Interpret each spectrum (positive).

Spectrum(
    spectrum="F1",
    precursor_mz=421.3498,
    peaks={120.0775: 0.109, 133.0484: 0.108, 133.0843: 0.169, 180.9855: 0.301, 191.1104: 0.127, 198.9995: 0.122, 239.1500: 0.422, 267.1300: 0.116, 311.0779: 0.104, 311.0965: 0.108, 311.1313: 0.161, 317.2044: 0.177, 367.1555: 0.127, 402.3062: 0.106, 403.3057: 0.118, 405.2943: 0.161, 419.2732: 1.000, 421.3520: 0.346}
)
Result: Best ion formula, uncertain: C23H49O6+. This scan alone may not settle the call. Much of the strong signal is not assigned to this ion. It comes off at 6.9 min.

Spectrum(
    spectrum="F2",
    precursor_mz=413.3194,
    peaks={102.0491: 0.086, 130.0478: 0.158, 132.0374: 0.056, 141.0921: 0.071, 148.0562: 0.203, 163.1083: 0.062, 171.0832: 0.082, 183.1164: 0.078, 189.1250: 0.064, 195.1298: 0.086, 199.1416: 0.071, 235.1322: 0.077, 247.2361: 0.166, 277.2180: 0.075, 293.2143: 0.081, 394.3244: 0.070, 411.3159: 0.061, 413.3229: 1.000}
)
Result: No confident match or formula. It comes off at 6.9 min.

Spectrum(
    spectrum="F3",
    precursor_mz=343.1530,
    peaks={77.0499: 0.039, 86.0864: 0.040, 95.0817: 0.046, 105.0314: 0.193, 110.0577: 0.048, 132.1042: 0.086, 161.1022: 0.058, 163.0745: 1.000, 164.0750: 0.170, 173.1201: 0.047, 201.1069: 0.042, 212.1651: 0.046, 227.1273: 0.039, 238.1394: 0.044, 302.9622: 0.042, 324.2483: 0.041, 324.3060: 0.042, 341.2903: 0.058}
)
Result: Tentatively Di(propylene glycol) dibenzoate, CC(COCC(C)OC(=O)c1ccccc1)OC(=O)c1ccccc1 (C20H22O5, [M+H]+). It comes off at 7.0 min.
Peak assignments: m/z 163.0745 C10H11O2+
Candidates for C20H22O5 [M+H]+, with the chance of each: 63% Di(propylene glycol) dibenzoate, CC(COCC(C)OC(=O)c1ccccc1)OC(=O)c1ccccc1; 9% 2-(2-benzoyloxypropoxy)propyl benzoate, CC(COC(=O)c1ccccc1)OCC(C)OC(=O)c1ccccc1; 5% 3-(3-benzoyloxypropoxy)propyl benzoate, O=C(OCCCOCCCOC(=O)c1ccccc1)c1ccccc1; 23% none of these

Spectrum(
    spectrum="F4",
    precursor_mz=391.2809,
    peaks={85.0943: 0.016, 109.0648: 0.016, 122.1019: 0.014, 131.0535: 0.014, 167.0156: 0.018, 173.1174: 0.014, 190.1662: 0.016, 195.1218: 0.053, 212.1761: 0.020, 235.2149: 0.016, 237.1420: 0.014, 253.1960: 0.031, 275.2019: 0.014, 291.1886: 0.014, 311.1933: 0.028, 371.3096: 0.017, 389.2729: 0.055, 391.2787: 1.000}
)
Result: Best ion formula, uncertain: C22H40NaO4+. Another ion of the same compound would help confirm this. It comes off at 7.0 min.

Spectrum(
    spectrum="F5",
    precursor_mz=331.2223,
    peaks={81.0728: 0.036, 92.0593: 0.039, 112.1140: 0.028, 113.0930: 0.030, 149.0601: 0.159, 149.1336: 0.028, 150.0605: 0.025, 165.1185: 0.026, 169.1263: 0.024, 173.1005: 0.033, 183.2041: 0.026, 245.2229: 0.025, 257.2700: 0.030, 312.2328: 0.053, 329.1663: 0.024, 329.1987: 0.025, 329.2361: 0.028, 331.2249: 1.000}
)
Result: Losses from the precursor: C3H2O3 to 245.2229. Low-mass fragments fit 149.1336 C11H17+. It comes off at 7.0 min.

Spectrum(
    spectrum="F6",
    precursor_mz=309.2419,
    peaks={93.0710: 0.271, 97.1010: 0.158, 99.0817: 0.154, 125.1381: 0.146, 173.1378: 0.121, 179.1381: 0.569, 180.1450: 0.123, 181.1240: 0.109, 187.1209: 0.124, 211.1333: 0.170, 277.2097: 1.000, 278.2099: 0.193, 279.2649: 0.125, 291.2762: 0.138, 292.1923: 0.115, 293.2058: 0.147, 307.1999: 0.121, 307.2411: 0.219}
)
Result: Best ion formula, uncertain: C19H33O3+. Much of the strong signal is not assigned to this ion. It comes off at 7.0 min.

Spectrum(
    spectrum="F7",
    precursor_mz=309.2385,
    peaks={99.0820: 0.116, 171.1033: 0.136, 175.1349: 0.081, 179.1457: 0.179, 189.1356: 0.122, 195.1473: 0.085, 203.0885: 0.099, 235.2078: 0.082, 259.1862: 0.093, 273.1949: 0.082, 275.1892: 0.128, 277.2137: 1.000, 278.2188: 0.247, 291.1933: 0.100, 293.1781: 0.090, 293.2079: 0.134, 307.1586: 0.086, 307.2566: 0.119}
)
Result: Best ion formula, uncertain: C19H33O3+. This scan alone may not settle the call. It comes off at 7.0 min.
Peak assignments: m/z 277.2137 C18H29O2+ loss of CH4O; m/z 235.2078 C16H27O+ loss of C3H6O2; m/z 175.1349 C9H19O3+; m/z 171.1033 C9H15O3+; m/z 99.0820 C6H11O+

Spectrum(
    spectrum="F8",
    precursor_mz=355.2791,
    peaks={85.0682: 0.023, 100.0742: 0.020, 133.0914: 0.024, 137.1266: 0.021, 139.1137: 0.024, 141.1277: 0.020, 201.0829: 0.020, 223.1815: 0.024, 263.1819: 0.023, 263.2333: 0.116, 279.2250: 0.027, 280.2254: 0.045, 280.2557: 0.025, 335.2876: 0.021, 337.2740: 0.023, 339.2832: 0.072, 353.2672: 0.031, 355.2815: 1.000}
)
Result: Best ion formula, uncertain: C21H39O4+. This scan alone may not settle the call. It comes off at 7.0 min.

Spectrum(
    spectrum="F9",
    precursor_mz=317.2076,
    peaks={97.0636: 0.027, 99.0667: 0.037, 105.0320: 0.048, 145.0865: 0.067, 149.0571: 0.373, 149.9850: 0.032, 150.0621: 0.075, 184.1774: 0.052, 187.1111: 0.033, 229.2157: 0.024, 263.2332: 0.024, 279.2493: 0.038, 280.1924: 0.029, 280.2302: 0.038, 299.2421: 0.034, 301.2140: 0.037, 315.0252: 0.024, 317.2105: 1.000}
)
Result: Best ion formula, uncertain: C20H29O3+. This scan alone may not settle the call. It comes off at 7.0 min.

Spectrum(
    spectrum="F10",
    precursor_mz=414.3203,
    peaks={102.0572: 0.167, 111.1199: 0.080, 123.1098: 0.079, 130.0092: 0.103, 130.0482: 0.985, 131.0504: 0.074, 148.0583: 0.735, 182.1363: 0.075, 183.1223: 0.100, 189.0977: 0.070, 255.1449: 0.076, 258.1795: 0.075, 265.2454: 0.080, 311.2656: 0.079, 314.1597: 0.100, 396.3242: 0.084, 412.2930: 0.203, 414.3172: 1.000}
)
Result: Tentatively Glu-C18:0, CCCCCCCCCCCCCCCCCC(=O)NC(CCC(=O)O)C(=O)O or a related isomer (C23H43NO5, [M+H]+). It comes off at 7.0 min.

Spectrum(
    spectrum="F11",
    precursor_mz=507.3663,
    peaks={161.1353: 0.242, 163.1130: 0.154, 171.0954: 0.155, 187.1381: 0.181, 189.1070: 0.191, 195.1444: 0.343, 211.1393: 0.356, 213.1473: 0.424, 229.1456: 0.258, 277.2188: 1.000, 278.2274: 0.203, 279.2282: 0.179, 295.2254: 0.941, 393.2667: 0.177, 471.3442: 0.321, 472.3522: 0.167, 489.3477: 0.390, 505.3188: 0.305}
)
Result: Losses from the precursor: 2 H2O to 471.3442. It comes off at 7.1 min.

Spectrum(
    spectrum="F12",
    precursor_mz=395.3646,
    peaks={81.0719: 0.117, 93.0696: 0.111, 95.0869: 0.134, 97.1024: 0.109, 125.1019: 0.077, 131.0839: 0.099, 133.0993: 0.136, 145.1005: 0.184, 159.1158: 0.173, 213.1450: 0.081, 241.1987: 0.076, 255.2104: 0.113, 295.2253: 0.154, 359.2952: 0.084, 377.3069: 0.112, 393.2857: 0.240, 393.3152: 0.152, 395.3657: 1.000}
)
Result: Best ion formula, uncertain: C29H47+. This scan alone may not settle the call. It comes off at 7.1 min.

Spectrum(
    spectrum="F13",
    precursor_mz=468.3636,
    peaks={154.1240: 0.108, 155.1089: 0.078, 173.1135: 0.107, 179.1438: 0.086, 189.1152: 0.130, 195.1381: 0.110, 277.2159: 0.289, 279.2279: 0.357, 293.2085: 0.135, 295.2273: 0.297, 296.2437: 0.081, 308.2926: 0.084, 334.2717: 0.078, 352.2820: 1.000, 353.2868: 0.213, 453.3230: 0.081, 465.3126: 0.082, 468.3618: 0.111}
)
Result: Best ion formula, uncertain: C27H50NO5+. This scan alone may not settle the call. It comes off at 7.1 min.
Peak assignments: m/z 352.2820 C21H38NO3+; m/z 308.2926 C20H38NO+; m/z 295.2273 C18H31O3+; m/z 293.2085 C18H29O3+; m/z 277.2159 C18H29O2+; m/z 195.1381 C12H19O2+; m/z 179.1438 C12H19O+; m/z 154.1240 C9H16NO+

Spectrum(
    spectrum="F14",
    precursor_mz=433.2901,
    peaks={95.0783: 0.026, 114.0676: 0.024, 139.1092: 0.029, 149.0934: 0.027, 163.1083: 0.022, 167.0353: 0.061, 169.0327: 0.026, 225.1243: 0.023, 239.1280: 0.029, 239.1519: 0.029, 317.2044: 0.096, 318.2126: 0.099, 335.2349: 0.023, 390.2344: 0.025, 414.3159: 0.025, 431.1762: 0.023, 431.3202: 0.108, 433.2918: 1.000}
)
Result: Best ion formula, uncertain: C24H42NaO5+. Another ion of the same compound would help confirm this. It comes off at 7.1 min.

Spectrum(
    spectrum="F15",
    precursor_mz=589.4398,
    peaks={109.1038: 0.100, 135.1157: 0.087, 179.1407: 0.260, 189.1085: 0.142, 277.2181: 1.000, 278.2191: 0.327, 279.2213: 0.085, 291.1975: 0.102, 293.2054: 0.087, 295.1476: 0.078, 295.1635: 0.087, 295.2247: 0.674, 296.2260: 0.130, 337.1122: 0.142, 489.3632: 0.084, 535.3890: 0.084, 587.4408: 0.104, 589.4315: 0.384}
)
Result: Best ion formula, uncertain: C36H61O6+. The call may need more than this one scan. It comes off at 7.1 min.
Peak assignments: m/z 489.3632 C30H49O5+; m/z 295.2247 C18H31O3+; m/z 291.1975 C18H27O3+; m/z 277.2181 C18H29O2+; m/z 135.1157 C10H15+

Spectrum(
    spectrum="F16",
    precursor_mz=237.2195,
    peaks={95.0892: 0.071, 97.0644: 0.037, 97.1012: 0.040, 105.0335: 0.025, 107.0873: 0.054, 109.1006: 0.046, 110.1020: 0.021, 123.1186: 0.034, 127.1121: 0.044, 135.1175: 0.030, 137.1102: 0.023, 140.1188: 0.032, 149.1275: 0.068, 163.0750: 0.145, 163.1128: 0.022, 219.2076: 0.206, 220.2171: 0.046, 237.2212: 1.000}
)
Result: Best ion formula, uncertain: C16H29O+. It comes off at 7.1 min.

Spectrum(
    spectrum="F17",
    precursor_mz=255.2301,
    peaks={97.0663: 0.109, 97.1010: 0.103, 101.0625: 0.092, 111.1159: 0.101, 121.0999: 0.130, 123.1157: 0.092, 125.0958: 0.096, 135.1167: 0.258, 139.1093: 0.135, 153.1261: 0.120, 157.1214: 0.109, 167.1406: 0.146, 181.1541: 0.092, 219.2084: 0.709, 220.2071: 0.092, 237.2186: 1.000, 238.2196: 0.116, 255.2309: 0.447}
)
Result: The ion is C16H31O2+. It comes off at 7.2 min.

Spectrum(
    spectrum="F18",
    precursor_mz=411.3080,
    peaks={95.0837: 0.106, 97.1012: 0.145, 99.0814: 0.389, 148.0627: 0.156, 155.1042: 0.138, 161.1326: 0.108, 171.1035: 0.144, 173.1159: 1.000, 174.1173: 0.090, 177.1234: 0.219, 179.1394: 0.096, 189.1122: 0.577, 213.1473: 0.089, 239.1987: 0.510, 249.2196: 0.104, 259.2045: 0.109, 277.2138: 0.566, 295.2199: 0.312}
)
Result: Best ion formula, uncertain: C24H43O5+. This scan alone may not settle the call. It comes off at 7.2 min.
Peak assignments: m/z 277.2138 C18H29O2+; m/z 249.2196 C17H29O+; m/z 239.1987 C15H27O2+; m/z 213.1473 C12H21O3+; m/z 189.1122 C9H17O4+; m/z 173.1159 C9H17O3+; m/z 171.1035 C9H15O3+; m/z 161.1326 C12H17+; m/z 99.0814 C6H11O+; m/z 97.1012 C7H13+

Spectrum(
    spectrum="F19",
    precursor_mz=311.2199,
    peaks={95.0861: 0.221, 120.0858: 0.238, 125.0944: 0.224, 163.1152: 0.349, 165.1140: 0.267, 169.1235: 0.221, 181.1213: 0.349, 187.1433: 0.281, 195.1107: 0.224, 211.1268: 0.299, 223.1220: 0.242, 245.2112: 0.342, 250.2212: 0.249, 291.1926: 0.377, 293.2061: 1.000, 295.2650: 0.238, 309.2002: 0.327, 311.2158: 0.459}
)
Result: Best ion formula, uncertain: C18H31O4+. This scan alone may not settle the call. Much of the strong signal is not assigned to this ion. It comes off at 7.2 min.

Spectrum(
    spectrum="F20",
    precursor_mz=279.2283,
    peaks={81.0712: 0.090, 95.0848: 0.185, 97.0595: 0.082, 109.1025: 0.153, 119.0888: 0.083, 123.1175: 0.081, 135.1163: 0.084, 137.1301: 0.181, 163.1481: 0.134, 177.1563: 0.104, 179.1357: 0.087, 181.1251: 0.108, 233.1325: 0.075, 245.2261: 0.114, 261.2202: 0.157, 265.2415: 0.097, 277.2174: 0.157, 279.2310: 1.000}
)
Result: Best ion formula, uncertain: C18H31O2+. This scan alone may not settle the call. It comes off at 7.2 min.

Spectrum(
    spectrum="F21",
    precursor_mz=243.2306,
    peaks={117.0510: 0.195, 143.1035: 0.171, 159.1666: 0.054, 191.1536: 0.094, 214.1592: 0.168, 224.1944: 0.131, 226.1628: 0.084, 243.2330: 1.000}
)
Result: Best ion formula, uncertain: C15H31O2+. This scan alone may not settle the call. It comes off at 7.2 min.

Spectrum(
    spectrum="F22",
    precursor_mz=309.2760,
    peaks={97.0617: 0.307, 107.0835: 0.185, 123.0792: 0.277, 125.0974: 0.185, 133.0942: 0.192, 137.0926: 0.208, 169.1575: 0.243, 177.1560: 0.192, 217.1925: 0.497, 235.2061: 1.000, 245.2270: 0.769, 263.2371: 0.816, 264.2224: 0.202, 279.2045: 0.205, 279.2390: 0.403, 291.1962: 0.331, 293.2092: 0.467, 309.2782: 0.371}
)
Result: The ion is C20H37O2+. This scan alone may not settle the call. It comes off at 7.3 min.

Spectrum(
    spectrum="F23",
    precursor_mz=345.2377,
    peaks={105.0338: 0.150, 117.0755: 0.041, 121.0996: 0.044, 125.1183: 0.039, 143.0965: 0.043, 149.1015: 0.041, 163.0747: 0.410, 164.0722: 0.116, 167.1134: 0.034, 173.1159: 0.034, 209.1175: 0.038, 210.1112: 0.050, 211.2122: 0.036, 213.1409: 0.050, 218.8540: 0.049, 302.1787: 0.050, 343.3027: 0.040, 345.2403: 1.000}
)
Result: Best ion formula, uncertain: C20H34NaO3+. Another ion of the same compound would help confirm this. It comes off at 7.3 min.
Peak assignments: m/z 345.2403 C20H34NaO3+ precursor; m/z 209.1175 C12H17O3+; m/z 173.1159 C9H17O3+; m/z 105.0338 C7H5O+

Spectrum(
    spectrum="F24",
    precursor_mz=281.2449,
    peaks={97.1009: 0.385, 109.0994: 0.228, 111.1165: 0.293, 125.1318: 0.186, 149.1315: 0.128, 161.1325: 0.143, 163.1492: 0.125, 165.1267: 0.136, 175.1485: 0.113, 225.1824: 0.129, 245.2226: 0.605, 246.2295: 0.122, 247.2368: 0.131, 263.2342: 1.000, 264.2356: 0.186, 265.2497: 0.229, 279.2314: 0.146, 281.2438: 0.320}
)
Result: The ion is C18H33O2+. This scan alone may not settle the call. It comes off at 7.3 min.
Peak assignments: m/z 263.2342 C18H31O+ loss of H2O; m/z 165.1267 C11H17O+; m/z 163.1492 C12H19+; m/z 149.1315 C11H17+; m/z 125.1318 C9H17+; m/z 111.1165 C8H15+; m/z 97.1009 C7H13+

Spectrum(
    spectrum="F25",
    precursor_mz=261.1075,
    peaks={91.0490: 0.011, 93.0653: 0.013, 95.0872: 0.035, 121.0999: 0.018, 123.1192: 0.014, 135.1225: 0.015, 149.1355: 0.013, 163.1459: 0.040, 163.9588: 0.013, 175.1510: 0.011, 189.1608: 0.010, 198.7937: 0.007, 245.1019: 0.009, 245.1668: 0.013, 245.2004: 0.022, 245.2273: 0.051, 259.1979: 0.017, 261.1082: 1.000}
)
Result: The ion is C13H18NaO4+. Another ion of the same compound would help confirm this. It comes off at 7.3 min.

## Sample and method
Source: Homo sapiens
Instrument: maXis
This injection: material: skin swab; clinical group: deceased; extract: 80% methanol; treatment: decomposition of donor body outdoors; method: reverse phase C18, positive ESI, maXis II
Project: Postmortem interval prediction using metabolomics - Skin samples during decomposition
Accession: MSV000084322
